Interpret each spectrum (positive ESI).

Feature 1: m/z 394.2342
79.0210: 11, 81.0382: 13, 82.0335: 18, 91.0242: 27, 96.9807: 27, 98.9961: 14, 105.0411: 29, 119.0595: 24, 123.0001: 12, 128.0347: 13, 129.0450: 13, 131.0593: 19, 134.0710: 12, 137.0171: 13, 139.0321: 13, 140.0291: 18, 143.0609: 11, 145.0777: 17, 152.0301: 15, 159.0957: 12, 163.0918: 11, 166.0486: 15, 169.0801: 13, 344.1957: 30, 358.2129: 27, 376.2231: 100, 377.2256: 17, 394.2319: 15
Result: Tentative composition C20H32N3O5+. Estimated probability 0.69. RT 22 s.
Peak formulas, by exact mass: m/z 119.0595 C7H7N2+; m/z 128.0347 C5H6NO3+; m/z 129.0450 C8H5N2+; m/z 134.0710 C7H8N3+; m/z 143.0609 C9H7N2+; m/z 344.1957 C19H26N3O3+ (CH6O2 lost); m/z 358.2129 C20H28N3O3+ (2 H2O lost); m/z 376.2231 C20H30N3O4+ (H2O lost); m/z 394.2319 C20H32N3O5+ precursor

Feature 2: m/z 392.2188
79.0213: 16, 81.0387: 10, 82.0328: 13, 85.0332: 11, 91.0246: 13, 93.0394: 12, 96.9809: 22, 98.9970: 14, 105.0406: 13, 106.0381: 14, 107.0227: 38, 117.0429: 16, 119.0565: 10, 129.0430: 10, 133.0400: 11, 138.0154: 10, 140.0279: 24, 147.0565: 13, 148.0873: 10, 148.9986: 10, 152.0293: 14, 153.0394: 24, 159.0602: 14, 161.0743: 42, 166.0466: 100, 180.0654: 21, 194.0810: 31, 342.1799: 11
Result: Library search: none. No confident formula. Small ions: 148.0873 C8H10N3+. RT 68 s.

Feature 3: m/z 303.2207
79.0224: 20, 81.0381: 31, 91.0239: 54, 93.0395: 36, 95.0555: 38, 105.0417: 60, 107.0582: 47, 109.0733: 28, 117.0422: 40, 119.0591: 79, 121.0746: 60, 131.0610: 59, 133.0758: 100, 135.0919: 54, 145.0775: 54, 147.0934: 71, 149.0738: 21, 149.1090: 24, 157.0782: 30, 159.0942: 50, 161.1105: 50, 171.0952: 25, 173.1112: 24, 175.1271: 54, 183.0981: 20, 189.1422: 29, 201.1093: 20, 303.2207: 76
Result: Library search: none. No confident formula. RT 240 s.

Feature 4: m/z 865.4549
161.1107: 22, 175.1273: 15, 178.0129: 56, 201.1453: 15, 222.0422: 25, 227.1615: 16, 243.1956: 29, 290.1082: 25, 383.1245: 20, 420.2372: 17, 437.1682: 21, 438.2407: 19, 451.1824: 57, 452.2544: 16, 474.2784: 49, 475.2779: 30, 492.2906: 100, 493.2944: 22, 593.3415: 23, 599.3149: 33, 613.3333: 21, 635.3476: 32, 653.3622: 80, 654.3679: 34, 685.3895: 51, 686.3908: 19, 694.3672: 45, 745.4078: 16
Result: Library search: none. No confident formula. Mass differences fit C6H12O6 to 685.3895. RT 204 s.

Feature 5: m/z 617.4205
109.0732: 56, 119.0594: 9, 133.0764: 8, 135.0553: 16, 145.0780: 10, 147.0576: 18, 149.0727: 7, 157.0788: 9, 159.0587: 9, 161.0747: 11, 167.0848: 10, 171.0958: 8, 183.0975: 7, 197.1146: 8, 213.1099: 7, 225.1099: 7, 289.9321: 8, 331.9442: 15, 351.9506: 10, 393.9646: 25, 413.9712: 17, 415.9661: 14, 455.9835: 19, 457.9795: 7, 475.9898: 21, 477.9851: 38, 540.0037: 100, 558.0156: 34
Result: Tentative composition C40H57O5+. This ion alone may not settle the call. Some main peaks are unassigned, so the spectrum may be mixed. RT 214 s.

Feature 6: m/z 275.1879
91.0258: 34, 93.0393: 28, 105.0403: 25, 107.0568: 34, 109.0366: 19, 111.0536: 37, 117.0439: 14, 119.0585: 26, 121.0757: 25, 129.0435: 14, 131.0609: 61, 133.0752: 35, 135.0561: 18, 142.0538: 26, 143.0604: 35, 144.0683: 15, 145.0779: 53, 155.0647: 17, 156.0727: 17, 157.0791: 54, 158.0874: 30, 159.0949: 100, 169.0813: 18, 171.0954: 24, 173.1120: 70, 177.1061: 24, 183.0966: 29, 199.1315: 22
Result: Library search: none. No confident formula. Small ions: 143.0604 C9H7N2+, 131.0609 C8H7N2+, 121.0757 C7H9N2+. RT 51 s.

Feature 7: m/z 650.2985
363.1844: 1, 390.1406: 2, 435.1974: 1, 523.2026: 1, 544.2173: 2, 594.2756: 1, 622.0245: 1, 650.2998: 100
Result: Tentative composition C32H45N5NaO6S+. A better scan would help confirm this. Estimated probability 0.74. RT 130 s.
Candidates for C32H45N5O6S [M+Na]+, with the chance of each: 0.25 Ulongamide A, CCCC1NC(=O)c2csc(n2)C(C)NC(=O)C(C(C)C)N(C)C(=O)C(Cc2ccccc2)N(C)C(=O)C(C)OC(=O)C1C; 0.05 guineamide B, CC1NC(=O)C(Cc2ccccc2)N(C)C(=O)C(C(C)C)N(C)C(=O)C(C(C)C)OC(=O)C(C)C(C)NC(=O)c2csc1n2; 0.70 none of these
Peak formulas, by exact mass: m/z 594.2756 C31H40N5O5S+ (CH5NaO lost); m/z 650.2998 C32H45N5NaO6S+ precursor

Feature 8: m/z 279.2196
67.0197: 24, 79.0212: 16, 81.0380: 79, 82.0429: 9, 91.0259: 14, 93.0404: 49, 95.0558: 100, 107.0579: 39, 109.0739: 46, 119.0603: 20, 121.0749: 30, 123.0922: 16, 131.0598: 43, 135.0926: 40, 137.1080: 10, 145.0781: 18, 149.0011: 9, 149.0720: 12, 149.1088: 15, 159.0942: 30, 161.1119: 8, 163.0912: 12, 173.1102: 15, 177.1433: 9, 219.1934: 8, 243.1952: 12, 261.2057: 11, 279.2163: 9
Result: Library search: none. No confident formula. Small ions: 123.0922 C7H11N2+, 119.0603 C7H7N2+. RT 249 s.

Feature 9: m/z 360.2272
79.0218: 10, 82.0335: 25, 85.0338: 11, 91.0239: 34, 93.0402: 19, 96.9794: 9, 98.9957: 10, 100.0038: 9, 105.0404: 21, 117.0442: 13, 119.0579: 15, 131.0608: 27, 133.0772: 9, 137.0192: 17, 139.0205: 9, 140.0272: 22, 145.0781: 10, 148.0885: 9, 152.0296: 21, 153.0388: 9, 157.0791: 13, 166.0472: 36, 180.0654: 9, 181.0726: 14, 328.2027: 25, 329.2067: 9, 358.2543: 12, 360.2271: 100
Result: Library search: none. No confident formula. Small ions: 131.0608 C8H7N2+, 117.0442 C7H5N2+. RT 139 s.

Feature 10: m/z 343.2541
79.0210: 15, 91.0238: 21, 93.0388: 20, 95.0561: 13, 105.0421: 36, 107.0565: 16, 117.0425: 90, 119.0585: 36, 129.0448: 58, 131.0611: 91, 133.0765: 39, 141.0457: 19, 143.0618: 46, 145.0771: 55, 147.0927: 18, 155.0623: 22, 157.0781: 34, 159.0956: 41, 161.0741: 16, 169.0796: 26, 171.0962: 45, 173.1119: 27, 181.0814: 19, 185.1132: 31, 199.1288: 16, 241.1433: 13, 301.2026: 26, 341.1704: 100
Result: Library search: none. No confident formula. Small ions: 133.0765 C8H9N2+, 129.0448 C8H5N2+. RT 242 s.

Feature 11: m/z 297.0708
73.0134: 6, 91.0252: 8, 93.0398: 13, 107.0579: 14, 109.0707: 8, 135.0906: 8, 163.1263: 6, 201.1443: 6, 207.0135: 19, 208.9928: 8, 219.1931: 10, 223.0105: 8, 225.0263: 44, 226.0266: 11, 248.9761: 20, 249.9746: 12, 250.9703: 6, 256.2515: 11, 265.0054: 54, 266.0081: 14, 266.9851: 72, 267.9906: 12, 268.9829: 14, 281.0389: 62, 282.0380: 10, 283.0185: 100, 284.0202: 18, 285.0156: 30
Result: Likely metal adduct ion. Estimated probability 0.70. RT 255 s.

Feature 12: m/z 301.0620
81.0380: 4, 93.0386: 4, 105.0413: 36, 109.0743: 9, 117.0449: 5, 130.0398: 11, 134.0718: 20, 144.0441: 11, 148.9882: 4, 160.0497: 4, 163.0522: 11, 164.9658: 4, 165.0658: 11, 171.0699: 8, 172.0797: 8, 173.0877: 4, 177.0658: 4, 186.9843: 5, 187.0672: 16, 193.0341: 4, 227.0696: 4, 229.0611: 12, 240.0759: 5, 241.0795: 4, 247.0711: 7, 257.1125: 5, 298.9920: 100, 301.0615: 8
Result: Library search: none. No confident formula. Small ions: 117.0449 C7H5N2+. RT 19 s.

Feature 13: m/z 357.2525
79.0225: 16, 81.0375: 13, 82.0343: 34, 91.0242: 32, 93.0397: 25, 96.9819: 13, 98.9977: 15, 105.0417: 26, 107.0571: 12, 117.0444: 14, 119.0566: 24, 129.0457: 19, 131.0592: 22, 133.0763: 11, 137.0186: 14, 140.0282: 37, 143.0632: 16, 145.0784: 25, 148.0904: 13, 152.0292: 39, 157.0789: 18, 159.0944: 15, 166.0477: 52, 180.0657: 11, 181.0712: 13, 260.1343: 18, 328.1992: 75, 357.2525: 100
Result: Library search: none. No confident formula. Small ions: 133.0763 C8H9N2+, 117.0444 C7H5N2+. RT 141 s.

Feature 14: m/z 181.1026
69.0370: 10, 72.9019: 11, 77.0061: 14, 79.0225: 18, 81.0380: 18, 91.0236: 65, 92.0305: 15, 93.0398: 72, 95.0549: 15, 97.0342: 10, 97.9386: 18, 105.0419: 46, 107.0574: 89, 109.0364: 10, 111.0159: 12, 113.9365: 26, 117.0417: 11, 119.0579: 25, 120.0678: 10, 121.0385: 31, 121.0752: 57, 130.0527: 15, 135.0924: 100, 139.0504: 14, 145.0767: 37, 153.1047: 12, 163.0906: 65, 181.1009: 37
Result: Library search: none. No confident formula. Mass differences fit H2O to 163.0906. RT 35 s.

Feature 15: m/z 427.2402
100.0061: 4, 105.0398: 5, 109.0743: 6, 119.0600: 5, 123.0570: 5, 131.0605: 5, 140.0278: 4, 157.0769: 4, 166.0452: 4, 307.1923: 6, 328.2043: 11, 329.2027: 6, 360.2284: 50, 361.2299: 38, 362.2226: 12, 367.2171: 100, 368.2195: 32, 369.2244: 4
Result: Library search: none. No confident formula. Mass differences fit C2H4O2 to 367.2171. Small ions: 119.0600 C7H7N2+. RT 173 s.

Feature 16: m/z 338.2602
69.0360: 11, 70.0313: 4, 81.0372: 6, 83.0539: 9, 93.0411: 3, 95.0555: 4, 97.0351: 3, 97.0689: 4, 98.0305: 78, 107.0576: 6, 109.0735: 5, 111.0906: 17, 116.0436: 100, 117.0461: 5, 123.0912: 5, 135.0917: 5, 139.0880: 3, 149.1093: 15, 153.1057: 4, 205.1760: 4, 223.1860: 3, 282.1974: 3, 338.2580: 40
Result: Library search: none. No confident formula. Small ions: 135.0917 C8H11N2+, 123.0912 C7H11N2+. RT 204 s.

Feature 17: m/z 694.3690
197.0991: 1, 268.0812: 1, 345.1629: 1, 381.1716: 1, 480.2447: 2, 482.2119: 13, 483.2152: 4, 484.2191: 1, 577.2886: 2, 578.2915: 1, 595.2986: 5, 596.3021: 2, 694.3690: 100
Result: [M+Na]+ of C36H53N3O9, probably palmyramide A, CCCC1OC(=O)C(C(C)C)N=C(O)C(C(C)C)N(C)C(=O)C2CCCN2C(=O)C(Cc2ccccc2)OC(=O)C(C)OC(=O)C1(C)C. Estimated probability 0.76. RT 203 s.
Candidates for C36H53N3O9 [M+Na]+, with the chance of each: 0.76 palmyramide A, CCCC1OC(=O)C(C(C)C)N=C(O)C(C(C)C)N(C)C(=O)C2CCCN2C(=O)C(Cc2ccccc2)OC(=O)C(C)OC(=O)C1(C)C; 0.24 none of these
Peak formulas, by exact mass: m/z 268.0812 C12H14NO6+; m/z 480.2447 C22H37N2NaO8+•; m/z 595.2986 C31H44N2NaO8+ (C5H9NO lost); m/z 694.3690 C36H53N3NaO9+ precursor

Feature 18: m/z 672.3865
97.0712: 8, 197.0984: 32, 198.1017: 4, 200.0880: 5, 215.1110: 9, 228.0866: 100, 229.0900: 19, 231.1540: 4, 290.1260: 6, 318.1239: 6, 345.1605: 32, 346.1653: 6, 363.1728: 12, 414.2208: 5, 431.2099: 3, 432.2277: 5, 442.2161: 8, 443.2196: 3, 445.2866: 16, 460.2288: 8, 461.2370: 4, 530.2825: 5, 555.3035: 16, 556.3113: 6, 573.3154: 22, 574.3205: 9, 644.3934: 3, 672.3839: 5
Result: [M+H]+ of C36H53N3O9, probably palmyramide A, CCCC1OC(=O)C(C(C)C)N=C(O)C(C(C)C)N(C)C(=O)C2CCCN2C(=O)C(Cc2ccccc2)OC(=O)C(C)OC(=O)C1(C)C. This ion alone may not settle the call. Estimated probability 0.71. RT 198 s.
Peak formulas, by exact mass: m/z 200.0880 C4H14N3O6+; m/z 228.0866 C10H14NO5+; m/z 318.1239 C19H16N3O2+; m/z 345.1605 C22H21N2O2+; m/z 363.1728 C25H21N3+•; m/z 445.2866 C29H37N2O2+; m/z 460.2288 C20H34N3O9+; m/z 573.3154 C31H45N2O8+ (C5H9NO lost); m/z 672.3839 C36H54N3O9+ precursor

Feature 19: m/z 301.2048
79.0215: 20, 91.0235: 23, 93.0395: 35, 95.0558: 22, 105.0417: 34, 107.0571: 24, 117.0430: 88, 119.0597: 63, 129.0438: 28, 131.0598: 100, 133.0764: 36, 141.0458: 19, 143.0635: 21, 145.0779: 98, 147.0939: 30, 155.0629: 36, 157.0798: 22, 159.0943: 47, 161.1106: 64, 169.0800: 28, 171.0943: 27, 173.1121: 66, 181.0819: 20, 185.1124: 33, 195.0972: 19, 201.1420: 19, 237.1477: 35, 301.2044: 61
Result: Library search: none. No confident formula. RT 97 s.

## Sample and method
Sample origin: Moorena sp.
MS platform: impact HD
Latitude and longitude as deposited: 14.28 S, 170.64 W
Extract: dichloromethane-methanol (2:1)
Setting: American Samoa
Material: cyanobacterial biomass
Study: Moorena bouillonii extracts
MassIVE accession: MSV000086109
